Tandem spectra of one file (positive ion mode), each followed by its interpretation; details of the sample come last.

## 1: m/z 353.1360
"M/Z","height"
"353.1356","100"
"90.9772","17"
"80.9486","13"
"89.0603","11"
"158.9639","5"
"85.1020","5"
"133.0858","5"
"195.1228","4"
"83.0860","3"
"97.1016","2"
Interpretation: By mass alone: 97.1016 C7H13+, 89.0603 C4H9O2+, 85.1020 C6H13+, 83.0860 C6H11+. Often a marker: 89.0603 (polyethylene glycol unit); isomers are possible. Formula: undetermined. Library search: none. Retention 34.8 min.

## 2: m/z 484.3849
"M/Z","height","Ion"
"89.0603","100","C4H9O2+"
"133.0859","69","C6H13O3+"
"85.1019","45","C6H13+"
"177.1121","20","C8H17O4+"
"83.0861","8","C6H11+"
"327.2007","7",""
"141.1636","4","C10H21+"
Interpretation: Tentatively CCCCCCCCCCOCCOCCOCCOCCOCCOCCOCCO or a related isomer (C24H50O8, [M+NH4]+). Class: Organooxygen compounds. (p = 0.54). Retention 34.9 min.
Chance of each structure for C24H50O8 [M+NH4]+: 0.54 CCCCCCCCCCOCCOCCOCCOCCOCCOCCOCCO; 0.46 other

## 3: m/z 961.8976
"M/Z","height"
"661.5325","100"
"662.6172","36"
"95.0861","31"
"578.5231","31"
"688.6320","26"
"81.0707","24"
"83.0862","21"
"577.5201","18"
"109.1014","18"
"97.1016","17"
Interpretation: Composition C61H118NO6+; not identified further. What was isolated is the M+1 isotope of that ion. Retention 34.9 min.

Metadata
Species: Homo sapiens
Instrument: Exactive (Thermo Scientific)
This injection: treatment: untreated control; material: hepatoma cells; strain: HepG2; extract: chloroform/methanol
Project: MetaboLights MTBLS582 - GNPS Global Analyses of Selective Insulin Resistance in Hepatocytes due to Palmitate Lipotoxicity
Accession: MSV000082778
